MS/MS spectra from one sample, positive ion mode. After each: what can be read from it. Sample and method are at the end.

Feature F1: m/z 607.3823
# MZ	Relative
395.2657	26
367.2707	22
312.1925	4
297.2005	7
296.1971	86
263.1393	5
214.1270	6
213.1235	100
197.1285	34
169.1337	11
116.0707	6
Tentatively CC(C)C(NC(=O)C1CCCN1)C(=O)NC(C(=O)NC(C(=O)N1CCCC1C(=O)N1CCCC1C(=O)O)C(C)C)C(C)C or a related isomer (C30H50N6O7, [M+H]+). Class: Polypeptides. Confidence 0.65. It comes off at 151 s.
Chance of each structure for C30H50N6O7 [M+H]+: CC(C)C(NC(=O)C1CCCN1)C(=O)NC(C(=O)NC(C(=O)N1CCCC1C(=O)N1CCCC1C(=O)O)C(C)C)C(C)C, p=0.65 | CC(C)C(N)C(=O)N1CCCC1C(=O)NC(C(=O)NC(C(=O)N1CCCC1C(=O)N1CCCC1C(=O)O)C(C)C)C(C)C (in silico), p=0.04 | not listed, p=0.31
Peak assignments: 395.2657 C20H35N4O4+ | 296.1971 C15H26N3O3+ | 263.1393 C14H19N2O3+ | 213.1235 C10H17N2O3+ | 197.1285 C10H17N2O2+ | 169.1337 C9H17N2O+ | 116.0707 C5H10NO2+

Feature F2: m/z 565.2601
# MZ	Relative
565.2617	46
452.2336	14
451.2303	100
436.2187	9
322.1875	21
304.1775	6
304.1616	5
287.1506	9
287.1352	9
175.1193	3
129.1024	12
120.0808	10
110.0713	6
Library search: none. No confident formula. Low-mass fragments fit 110.0713 C5H8N3+. It comes off at 143 s.

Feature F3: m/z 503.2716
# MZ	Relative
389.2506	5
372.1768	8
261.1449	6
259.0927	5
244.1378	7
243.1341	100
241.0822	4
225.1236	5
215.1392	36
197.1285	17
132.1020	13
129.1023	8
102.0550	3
Tentatively CC(C)CC(N)C(=O)NC(CCC(=O)O)C(=O)NC(CCC(=O)O)C(=O)NC(CC(C)C)C(=O)O or a related isomer (C22H38N4O9, [M+H]+). Class: Polypeptides. Confidence 0.51. It comes off at 145 s.
Chance of each structure for C22H38N4O9 [M+H]+: CC(C)CC(N)C(=O)NC(CCC(=O)O)C(=O)NC(CCC(=O)O)C(=O)NC(CC(C)C)C(=O)O, p=0.16 | not listed, p=0.84
Peak assignments: 372.1768 C16H26N3O7+ | 261.1449 C11H21N2O5+ | 259.0927 C10H15N2O6+ | 243.1341 C11H19N2O4+ | 241.0822 C10H13N2O5+ | 225.1236 C11H17N2O3+ | 215.1392 C10H19N2O3+ | 197.1285 C10H17N2O2+ | 132.1020 C6H14NO2+

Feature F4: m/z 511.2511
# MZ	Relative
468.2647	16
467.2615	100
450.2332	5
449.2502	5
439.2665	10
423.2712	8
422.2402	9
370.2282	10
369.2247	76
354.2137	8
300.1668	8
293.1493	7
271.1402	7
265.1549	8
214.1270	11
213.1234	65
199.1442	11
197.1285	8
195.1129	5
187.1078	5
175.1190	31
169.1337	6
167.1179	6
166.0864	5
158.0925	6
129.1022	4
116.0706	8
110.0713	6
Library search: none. Candidate ion formulas, none certain: C22H35N6O8+, score 0.19. Mass differences fit CO2 to 467.2615. Low-mass fragments fit 169.1337 C9H17N2O+, 167.1179 C9H15N2O+, 158.0925 C6H12N3O2+, 116.0706 C5H10NO2+, 110.0713 C5H8N3+. It comes off at 144 s.

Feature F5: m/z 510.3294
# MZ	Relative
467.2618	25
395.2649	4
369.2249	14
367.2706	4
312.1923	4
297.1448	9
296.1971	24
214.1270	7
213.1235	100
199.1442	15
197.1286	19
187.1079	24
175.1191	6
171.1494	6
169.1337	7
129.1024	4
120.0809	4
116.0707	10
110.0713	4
Tentatively CC(C)C(N)C(=O)NC(C(=O)NC(C(=O)N1CCCC1C(=O)N1CCCC1C(=O)O)C(C)C)C(C)C or a related isomer (C25H43N5O6, [M+H]+). Class: Polypeptides. Confidence 0.51. It comes off at 155 s.
Chance of each structure for C25H43N5O6 [M+H]+: CC(C)C(N)C(=O)NC(C(=O)NC(C(=O)N1CCCC1C(=O)N1CCCC1C(=O)O)C(C)C)C(C)C, p=0.27 | not listed, p=0.73
Peak assignments: 395.2649 C20H35N4O4+ | 369.2249 C18H31N3O5+• | 367.2706 C19H35N4O3+ | 297.1448 C14H21N2O5+ | 296.1971 C15H26N3O3+ | 213.1235 C10H17N2O3+ | 199.1442 C10H19N2O2+ | 197.1286 C10H17N2O2+ | 187.1079 C8H15N2O3+ | 175.1191 C6H15N4O2+ | 171.1494 C9H19N2O+ | 169.1337 C9H17N2O+ | 116.0707 C5H10NO2+

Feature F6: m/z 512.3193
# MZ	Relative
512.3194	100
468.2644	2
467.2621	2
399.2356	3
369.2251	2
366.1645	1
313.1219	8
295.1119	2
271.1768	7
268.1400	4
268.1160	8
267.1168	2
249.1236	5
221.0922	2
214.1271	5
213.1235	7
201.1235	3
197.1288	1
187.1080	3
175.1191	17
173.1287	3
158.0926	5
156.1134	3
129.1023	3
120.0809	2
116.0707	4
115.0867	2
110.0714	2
C23H42N7O6+; most likely C23H41N7O6 as [M+H]+. No structure assigned. Confidence 0.81. It comes off at 157 s.
Peak assignments: 512.3194 precursor | 467.2621 C21H35N6O6+ | 399.2356 C17H31N6O5+ | 369.2251 C16H29N6O4+ | 271.1768 C12H23N4O3+ | 268.1400 C11H18N5O3+ | 268.1160 C9H14N7O3+ | 249.1236 C13H17N2O3+ | 221.0922 C11H13N2O3+ | 213.1235 C10H17N2O3+ | 201.1235 C9H17N2O3+ | 197.1288 C10H17N2O2+ | 187.1080 C8H15N2O3+ | 175.1191 C6H15N4O2+ | 173.1287 C8H17N2O2+ | 158.0926 C6H12N3O2+ | 156.1134 C7H14N3O+ | 116.0707 C5H10NO2+ | 115.0867 C5H11N2O+ | 110.0714 C5H8N3+

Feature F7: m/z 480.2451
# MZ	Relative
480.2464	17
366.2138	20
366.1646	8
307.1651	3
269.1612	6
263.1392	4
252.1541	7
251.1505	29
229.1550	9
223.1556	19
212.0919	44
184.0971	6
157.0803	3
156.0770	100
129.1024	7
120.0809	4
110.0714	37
Best ion formula, uncertain: C22H34N5O7+. Confidence 0.75. It comes off at 141 s.
Peak assignments: 480.2464 precursor | 366.2138 C17H28N5O4+ | 269.1612 C12H21N4O3+ | 251.1505 C12H19N4O2+ | 229.1550 C11H21N2O3+ | 223.1556 C11H19N4O+ | 212.0919 C10H14NO4+ | 184.0971 C9H14NO3+ | 156.0770 C6H10N3O2+ | 110.0714 C5H8N3+

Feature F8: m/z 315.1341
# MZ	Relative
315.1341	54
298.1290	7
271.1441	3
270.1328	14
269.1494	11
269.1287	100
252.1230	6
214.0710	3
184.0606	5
C17H19N2O4+; most likely C17H18N2O4 as [M+H]+. No structure assigned. This scan alone may not settle the call. Confidence 0.79. It comes off at 152 s.
Peak assignments: 315.1341 precursor | 269.1287 C16H17N2O2+ | 184.0606 C8H10NO4+

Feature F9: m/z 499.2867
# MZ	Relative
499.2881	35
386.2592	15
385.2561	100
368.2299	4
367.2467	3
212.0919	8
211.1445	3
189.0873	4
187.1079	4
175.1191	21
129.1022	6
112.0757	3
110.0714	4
Best ion formula, uncertain: C22H39N6O7+. Confidence 0.55. It comes off at 151 s.
Peak assignments: 499.2881 precursor | 385.2561 C17H33N6O4+ | 212.0919 C10H14NO4+ | 189.0873 C7H13N2O4+ | 175.1191 C6H15N4O2+

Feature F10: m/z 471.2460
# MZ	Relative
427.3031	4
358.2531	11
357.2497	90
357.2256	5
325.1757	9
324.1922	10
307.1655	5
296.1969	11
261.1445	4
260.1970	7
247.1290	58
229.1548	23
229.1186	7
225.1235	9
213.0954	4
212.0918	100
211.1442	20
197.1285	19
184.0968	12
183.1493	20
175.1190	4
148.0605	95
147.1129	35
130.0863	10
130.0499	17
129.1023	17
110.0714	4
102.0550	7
C21H35N4O8+; most likely C21H34N4O8 as [M+H]+. No structure assigned. Confidence 0.76. It comes off at 145 s.
Peak assignments: 357.2497 C17H33N4O4+ | 325.1757 C16H25N2O5+ | 324.1922 C16H26N3O4+ | 307.1655 C16H23N2O4+ | 296.1969 C15H26N3O3+ | 260.1970 C12H26N3O3+ | 247.1290 C10H19N2O5+ | 229.1548 C11H21N2O3+ | 229.1186 C10H17N2O4+ | 225.1235 C11H17N2O3+ | 212.0918 C10H14NO4+ | 211.1442 C11H19N2O2+ | 197.1285 C10H17N2O2+ | 184.0968 C9H14NO3+ | 183.1493 C10H19N2O+ | 148.0605 C5H10NO4+ | 147.1129 C6H15N2O2+ | 130.0863 C6H12NO2+ | 130.0499 C5H8NO3+ | 110.0714 C5H8N3+ | 102.0550 C4H8NO2+

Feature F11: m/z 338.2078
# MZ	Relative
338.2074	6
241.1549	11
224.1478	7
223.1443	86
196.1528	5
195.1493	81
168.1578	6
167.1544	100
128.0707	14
C17H28N3O4+; most likely C17H27N3O4 as [M+H]+. No structure assigned. Class: Carboxylic acids and derivatives. Confidence 0.89. It comes off at 149 s.
Peak assignments: 338.2074 precursor | 241.1549 C12H21N2O3+ | 223.1443 C12H19N2O2+ | 195.1493 C11H19N2O+ | 167.1544 C10H19N2+ | 128.0707 C6H10NO2+

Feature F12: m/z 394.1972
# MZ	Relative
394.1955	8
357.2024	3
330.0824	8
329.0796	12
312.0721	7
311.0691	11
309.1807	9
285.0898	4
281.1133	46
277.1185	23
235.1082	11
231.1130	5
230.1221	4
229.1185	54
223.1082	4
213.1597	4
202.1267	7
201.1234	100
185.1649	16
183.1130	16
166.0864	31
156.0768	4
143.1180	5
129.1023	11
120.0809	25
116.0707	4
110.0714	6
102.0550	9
[M+H]+ of C19H27N3O6; probably Glu-Val-Phe, CC(C)C(NC(=O)C(N)CCC(=O)O)C(=O)NC(Cc1ccccc1)C(=O)O or a near isomer. Confidence 0.81. It comes off at 143 s.
Peak assignments: 394.1955 precursor | 309.1807 C16H25N2O4+ | 281.1133 C13H17N2O5+ | 277.1185 C14H17N2O4+ | 235.1082 C12H15N2O3+ | 231.1130 C13H15N2O2+ | 229.1185 C10H17N2O4+ | 223.1082 C11H15N2O3+ | 201.1234 C9H17N2O3+ | 185.1649 C10H21N2O+ | 183.1130 C9H15N2O2+ | 166.0864 C9H12NO2+ | 143.1180 C7H15N2O+ | 110.0714 C5H8N3+ | 102.0550 C4H8NO2+

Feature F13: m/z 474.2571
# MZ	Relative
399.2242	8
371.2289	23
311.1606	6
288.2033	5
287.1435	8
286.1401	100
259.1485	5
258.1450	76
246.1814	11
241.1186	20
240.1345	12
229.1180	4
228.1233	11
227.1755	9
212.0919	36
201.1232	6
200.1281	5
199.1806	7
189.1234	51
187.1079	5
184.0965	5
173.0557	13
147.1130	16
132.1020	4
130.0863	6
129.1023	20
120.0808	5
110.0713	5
C20H36N5O8+; most likely C20H35N5O8 as [M+H]+. No structure assigned. Confidence 0.86. It comes off at 147 s.
Peak assignments: 399.2242 C18H31N4O6+ | 371.2289 C17H31N4O5+ | 311.1606 C15H23N2O5+ | 288.2033 C12H26N5O3+ | 286.1401 C12H20N3O5+ | 258.1450 C11H20N3O4+ | 246.1814 C11H24N3O3+ | 241.1186 C11H17N2O4+ | 240.1345 C11H18N3O3+ | 229.1180 C10H17N2O4+ | 228.1233 C11H18NO4+ | 227.1755 C12H23N2O2+ | 212.0919 C10H14NO4+ | 201.1232 C9H17N2O3+ | 200.1281 C10H18NO3+ | 199.1806 C11H23N2O+ | 189.1234 C8H17N2O3+ | 187.1079 C8H15N2O3+ | 184.0965 C9H14NO3+ | 173.0557 C6H9N2O4+ | 147.1130 C6H15N2O2+ | 132.1020 C6H14NO2+ | 130.0863 C6H12NO2+ | 110.0713 C5H8N3+

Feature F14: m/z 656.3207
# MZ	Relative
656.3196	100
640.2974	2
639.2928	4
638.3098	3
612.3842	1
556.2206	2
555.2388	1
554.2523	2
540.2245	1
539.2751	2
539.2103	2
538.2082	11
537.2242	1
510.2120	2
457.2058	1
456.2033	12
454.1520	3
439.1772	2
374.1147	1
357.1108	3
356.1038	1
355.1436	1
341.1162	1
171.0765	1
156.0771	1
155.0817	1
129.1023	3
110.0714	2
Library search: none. Candidate ion formulas, none certain: C34H46N3O10+, score 0.42; C35H42N7O6+, score 0.16. Mass differences fit NH3 to 639.2928, H2O to 638.3098. Low-mass fragments fit 171.0765 C7H11N2O3+, 156.0771 C6H10N3O2+, 155.0817 C7H11N2O2+, 110.0714 C5H8N3+. Often a marker: 110.0714 (histidine immonium); isomers are possible. It comes off at 147 s.

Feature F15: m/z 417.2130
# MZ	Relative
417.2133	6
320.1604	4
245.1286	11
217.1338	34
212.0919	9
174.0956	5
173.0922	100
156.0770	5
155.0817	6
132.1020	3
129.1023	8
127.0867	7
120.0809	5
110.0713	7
Tentatively O=C(O)CNC(=O)C1CCCN1C(=O)C(Cc1ccccc1)NC(=O)C1CCCN1 or a related isomer (C21H28N4O5, [M+H]+). Confidence 0.51. It comes off at 143 s.
Chance of each structure for C21H28N4O5 [M+H]+: O=C(O)CNC(=O)C1CCCN1C(=O)C(Cc1ccccc1)NC(=O)C1CCCN1, p=0.51 | not listed, p=0.49
Peak assignments: 417.2133 precursor | 245.1286 C14H17N2O2+ | 217.1338 C13H17N2O+ | 212.0919 C10H14NO4+ | 173.0922 C7H13N2O3+ | 156.0770 C6H10N3O2+ | 155.0817 C7H11N2O2+ | 127.0867 C6H11N2O+ | 110.0713 C5H8N3+

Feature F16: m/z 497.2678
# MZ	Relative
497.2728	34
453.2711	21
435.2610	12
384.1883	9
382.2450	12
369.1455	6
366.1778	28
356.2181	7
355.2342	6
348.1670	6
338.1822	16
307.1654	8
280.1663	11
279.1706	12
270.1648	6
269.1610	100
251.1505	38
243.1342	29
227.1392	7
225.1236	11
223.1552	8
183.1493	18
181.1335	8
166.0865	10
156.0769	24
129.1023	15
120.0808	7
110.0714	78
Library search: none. No confident formula. Low-mass fragments fit 156.0769 C6H10N3O2+, 110.0714 C5H8N3+. Often a marker: 110.0714 (histidine immonium); isomers are possible. It comes off at 157 s.

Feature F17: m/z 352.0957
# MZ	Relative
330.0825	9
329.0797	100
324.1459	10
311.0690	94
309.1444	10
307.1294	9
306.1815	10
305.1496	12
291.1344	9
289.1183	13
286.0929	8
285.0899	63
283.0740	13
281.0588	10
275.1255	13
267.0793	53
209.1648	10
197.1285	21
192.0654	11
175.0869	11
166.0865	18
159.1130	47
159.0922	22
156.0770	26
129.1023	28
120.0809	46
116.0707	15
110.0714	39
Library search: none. No confident formula. Low-mass fragments fit 159.0922 C10H11N2+, 156.0770 C6H10N3O2+, 116.0707 C5H10NO2+, 110.0714 C5H8N3+. Often a marker: 159.0922 (tryptophan immonium), 110.0714 (histidine immonium); isomers are possible. It comes off at 148 s.

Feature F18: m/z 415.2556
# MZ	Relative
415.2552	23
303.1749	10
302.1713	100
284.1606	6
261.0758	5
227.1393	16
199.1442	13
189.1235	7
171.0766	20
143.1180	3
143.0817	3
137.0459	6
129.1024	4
C19H35N4O6+; most likely C19H34N4O6 as [M+H]+. No structure assigned. Confidence 0.90. It comes off at 154 s.
Peak assignments: 415.2552 precursor | 302.1713 C13H24N3O5+ | 284.1606 C13H22N3O4+ | 227.1393 C11H19N2O3+ | 199.1442 C10H19N2O2+ | 189.1235 C8H17N2O3+ | 171.0766 C7H11N2O3+ | 137.0459 C5H5N4O+

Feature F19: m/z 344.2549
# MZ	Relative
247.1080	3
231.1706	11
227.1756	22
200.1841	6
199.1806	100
Tentatively Ile-Leu-Val, CCC(C)C(N)C(=O)NC(CC(C)C)C(=O)NC(C(=O)O)C(C)C or a related isomer (C17H33N3O4, [M+H]+). Confidence 0.51. It comes off at 146 s.
Chance of each structure for C17H33N3O4 [M+H]+: Leu-Leu-Val, CC(C)CC(N)C(=O)NC(CC(C)C)C(=O)NC(C(=O)O)C(C)C, p=0.05 | Ile-Ile-Val, CCC(C)C(N)C(=O)NC(C(=O)NC(C(=O)O)C(C)C)C(C)CC, p=0.05 | Ile-Leu-Val, CCC(C)C(N)C(=O)NC(CC(C)C)C(=O)NC(C(=O)O)C(C)C, p=0.04 | Leu-Ile-Val, CCC(C)C(NC(=O)C(N)CC(C)C)C(=O)NC(C(=O)O)C(C)C, p=0.03 | not listed, p=0.83
Peak assignments: 231.1706 C11H23N2O3+ | 227.1756 C12H23N2O2+ | 199.1806 C11H23N2O+

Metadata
Sample origin: Streptomyces sp. BK215
Mass spectrometer: Q Exactive
Run details: method: C18 reverse phase, positive mode, Q Exactive; medium: R2A; material: culture supernatant; strain: Streptomyces sp. BK215; extract: methanol-water (1:1)
Study: Populus trees 153 microbial isolates
